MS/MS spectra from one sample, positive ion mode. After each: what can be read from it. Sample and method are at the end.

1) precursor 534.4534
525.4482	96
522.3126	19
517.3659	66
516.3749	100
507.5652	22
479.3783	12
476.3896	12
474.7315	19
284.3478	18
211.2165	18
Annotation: Ion formula C33H60NO4+; adduct and structure open. A better scan would help confirm this. Some main peaks are unassigned, so the spectrum may be mixed. Observed at 949 s.

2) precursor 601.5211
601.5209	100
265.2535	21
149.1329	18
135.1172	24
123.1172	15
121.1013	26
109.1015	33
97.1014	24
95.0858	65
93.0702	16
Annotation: Likely formula C39H70O5 ([M+H-H2O]+, ion C39H69O4+). Estimated probability 0.83. Observed at 944 s.
Assigned peaks: 93.0702 = C7H9+ | 95.0858 = C7H11+ | 97.1014 = C7H13+ | 109.1015 = C8H13+ | 121.1013 = C9H13+ | 123.1172 = C9H15+ | 135.1172 = C10H15+ | 149.1329 = C11H17+ | 265.2535 = C18H33O+ | 601.5209 = precursor

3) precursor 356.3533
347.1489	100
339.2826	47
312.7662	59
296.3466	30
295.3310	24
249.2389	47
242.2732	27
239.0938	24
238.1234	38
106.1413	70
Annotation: Ion formula C22H46NO2+; adduct and structure open. Some main peaks are unassigned, so the spectrum may be mixed. Observed at 948 s.

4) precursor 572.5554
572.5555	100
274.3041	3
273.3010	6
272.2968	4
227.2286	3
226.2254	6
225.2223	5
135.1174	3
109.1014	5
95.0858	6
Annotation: Low-mass fragments fit 135.1174 C10H15+, 109.1014 C8H13+, 95.0858 C7H11+. No formula scored well. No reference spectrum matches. Observed at 953 s.

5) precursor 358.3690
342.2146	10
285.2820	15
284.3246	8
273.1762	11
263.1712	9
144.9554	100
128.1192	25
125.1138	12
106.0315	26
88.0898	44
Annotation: Tentative composition C22H48NO2+. Some main peaks are unassigned, so the spectrum may be mixed. Observed at 941 s.

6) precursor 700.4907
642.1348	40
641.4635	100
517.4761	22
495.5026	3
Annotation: Ion formula C36H72NNaO8P+; adduct and structure open. A better scan would help confirm this. Some main peaks are unassigned, so the spectrum may be mixed. Observed at 965 s.

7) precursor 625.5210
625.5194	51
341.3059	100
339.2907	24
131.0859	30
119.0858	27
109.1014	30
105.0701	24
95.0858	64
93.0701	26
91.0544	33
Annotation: Tentative composition C41H69O4+. Observed at 951 s.
Assigned peaks: 91.0544 = C7H7+ | 93.0701 = C7H9+ | 95.0858 = C7H11+ | 105.0701 = C8H9+ | 109.1014 = C8H13+ | 119.0858 = C9H11+ | 131.0859 = C10H11+ | 339.2907 = C21H39O3+ | 341.3059 = C21H41O3+ | 625.5194 = precursor

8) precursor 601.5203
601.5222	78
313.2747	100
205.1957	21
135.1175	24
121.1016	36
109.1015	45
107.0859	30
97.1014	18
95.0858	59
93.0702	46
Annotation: Tentative composition C39H69O4+. Observed at 994 s.
Assigned peaks: 93.0702 = C7H9+ | 95.0858 = C7H11+ | 97.1014 = C7H13+ | 107.0859 = C8H11+ | 109.1015 = C8H13+ | 121.1016 = C9H13+ | 135.1175 = C10H15+ | 205.1957 = C15H25+ | 313.2747 = C19H37O3+ | 601.5222 = precursor

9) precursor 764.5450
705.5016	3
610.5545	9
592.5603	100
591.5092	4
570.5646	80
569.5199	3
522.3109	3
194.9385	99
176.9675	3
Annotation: Tentative composition C40H79NO10P+. A better scan would help confirm this. Observed at 968 s.

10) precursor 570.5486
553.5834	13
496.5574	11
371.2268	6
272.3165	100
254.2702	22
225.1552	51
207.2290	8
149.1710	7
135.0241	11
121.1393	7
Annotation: Tentative composition C35H72NO4+. A better scan would help confirm this. Some main peaks are unassigned, so the spectrum may be mixed. Observed at 988 s.

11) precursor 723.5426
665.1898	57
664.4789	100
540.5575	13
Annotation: Ion formula C39H77N2NaO6P+; adduct and structure open. A better scan would help confirm this. Observed at 990 s.

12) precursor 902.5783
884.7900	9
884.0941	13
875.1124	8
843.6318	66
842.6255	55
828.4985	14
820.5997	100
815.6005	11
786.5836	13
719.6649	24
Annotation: Tentative composition C47H85NO13P+. A better scan would help confirm this. Some main peaks are unassigned, so the spectrum may be mixed. Observed at 963 s.

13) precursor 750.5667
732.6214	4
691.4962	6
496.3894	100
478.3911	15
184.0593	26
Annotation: Tentative composition C40H81NO9P+. Likely class: Glycerophospholipids. A better scan would help confirm this. Estimated probability 0.82. Observed at 958 s.

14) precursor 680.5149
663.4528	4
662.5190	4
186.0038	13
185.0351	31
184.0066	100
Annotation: Tentative composition C36H73NO8P+. What was isolated is the M+2 isotope of that ion. Observed at 974 s.

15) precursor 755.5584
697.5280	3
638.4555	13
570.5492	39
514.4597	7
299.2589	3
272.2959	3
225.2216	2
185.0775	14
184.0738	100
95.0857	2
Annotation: Ranked ion formulas (unconfirmed): C45H75N2O7+ 0.17. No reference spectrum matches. Observed at 971 s.

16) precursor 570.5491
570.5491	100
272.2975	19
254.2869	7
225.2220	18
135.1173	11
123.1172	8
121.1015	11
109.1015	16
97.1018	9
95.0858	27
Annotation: Low-mass fragments fit 135.1173 C10H15+, 123.1172 C9H15+, 121.1015 C9H13+, 109.1015 C8H13+, 97.1018 C7H13+, 95.0858 C7H11+. No formula scored well. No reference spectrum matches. Observed at 950 s.

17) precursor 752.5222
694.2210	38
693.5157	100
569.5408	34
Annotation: Ion formula C40H76NNaO8P+; adduct and structure open. A better scan would help confirm this. Observed at 1002 s.

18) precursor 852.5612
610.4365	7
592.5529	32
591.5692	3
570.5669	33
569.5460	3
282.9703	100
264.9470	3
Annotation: A weak lead: PI 34:2, C43H79O13P, [M+NH4]+. A better scan would help confirm this. Estimated probability 0.66. Observed at 946 s.
Assigned peaks: 282.9703 = C3H8O13P+

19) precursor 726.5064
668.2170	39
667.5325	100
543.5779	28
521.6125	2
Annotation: Tentative composition C38H74NNaO8P+. A better scan would help confirm this. Observed at 982 s.

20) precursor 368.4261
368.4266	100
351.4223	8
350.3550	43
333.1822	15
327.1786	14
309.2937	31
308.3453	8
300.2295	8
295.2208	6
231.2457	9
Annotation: Tentative composition C25H54N+. Some main peaks are unassigned, so the spectrum may be mixed. Observed at 937 s.

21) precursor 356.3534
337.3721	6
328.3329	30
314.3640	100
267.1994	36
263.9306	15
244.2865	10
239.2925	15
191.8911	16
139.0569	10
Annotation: Ion formula C22H46NO2+; adduct and structure open. Observed at 976 s.

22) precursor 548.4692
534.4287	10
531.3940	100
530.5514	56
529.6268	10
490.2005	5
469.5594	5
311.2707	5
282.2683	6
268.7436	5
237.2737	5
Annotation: Tentative composition C34H62NO4+. A better scan would help confirm this. Some main peaks are unassigned, so the spectrum may be mixed. Observed at 936 s.

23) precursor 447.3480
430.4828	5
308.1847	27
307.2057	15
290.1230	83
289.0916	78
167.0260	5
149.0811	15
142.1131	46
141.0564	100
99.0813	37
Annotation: Tentative composition C28H47O4+. Some main peaks are unassigned, so the spectrum may be mixed. Observed at 954 s.

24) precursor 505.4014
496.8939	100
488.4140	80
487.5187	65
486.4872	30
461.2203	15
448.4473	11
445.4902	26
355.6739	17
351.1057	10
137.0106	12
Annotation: Tentative composition C30H53N2O4+. A better scan would help confirm this. Some main peaks are unassigned, so the spectrum may be mixed. Observed at 983 s.

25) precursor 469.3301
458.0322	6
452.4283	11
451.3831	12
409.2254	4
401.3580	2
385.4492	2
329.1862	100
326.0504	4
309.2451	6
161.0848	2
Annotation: Tentative composition C28H46NaO4+. A better scan would help confirm this. Some main peaks are unassigned, so the spectrum may be mixed. Observed at 986 s.

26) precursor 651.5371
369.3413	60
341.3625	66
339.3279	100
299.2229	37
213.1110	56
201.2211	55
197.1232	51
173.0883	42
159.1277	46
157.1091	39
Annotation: Tentative composition C43H71O4+. A better scan would help confirm this. Some main peaks are unassigned, so the spectrum may be mixed. Observed at 936 s.

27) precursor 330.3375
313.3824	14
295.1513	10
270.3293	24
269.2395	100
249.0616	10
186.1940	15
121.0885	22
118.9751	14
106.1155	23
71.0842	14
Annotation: Tentative composition C20H44NO2+. Some main peaks are unassigned, so the spectrum may be mixed. Observed at 1006 s.

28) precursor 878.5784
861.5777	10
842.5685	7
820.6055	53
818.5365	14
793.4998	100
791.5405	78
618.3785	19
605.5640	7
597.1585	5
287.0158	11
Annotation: Tentative composition C45H85NO13P+. A better scan would help confirm this. Observed at 942 s.

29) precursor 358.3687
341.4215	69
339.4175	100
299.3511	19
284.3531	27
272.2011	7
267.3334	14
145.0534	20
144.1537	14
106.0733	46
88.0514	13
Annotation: Tentative composition C22H48NO2+. Observed at 997 s.

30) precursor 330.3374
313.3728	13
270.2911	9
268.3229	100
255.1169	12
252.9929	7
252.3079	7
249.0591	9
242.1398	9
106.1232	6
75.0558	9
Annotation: Tentative composition C20H44NO2+. Observed at 967 s.

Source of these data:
Sample origin: Homo sapiens
Mass spectrometer: LTQ Orbitrap Velos
Study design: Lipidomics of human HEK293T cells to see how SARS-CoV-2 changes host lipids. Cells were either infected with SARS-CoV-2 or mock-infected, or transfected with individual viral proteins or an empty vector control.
Material: cells
Time: 48 h
Strain: HEK293T
Title: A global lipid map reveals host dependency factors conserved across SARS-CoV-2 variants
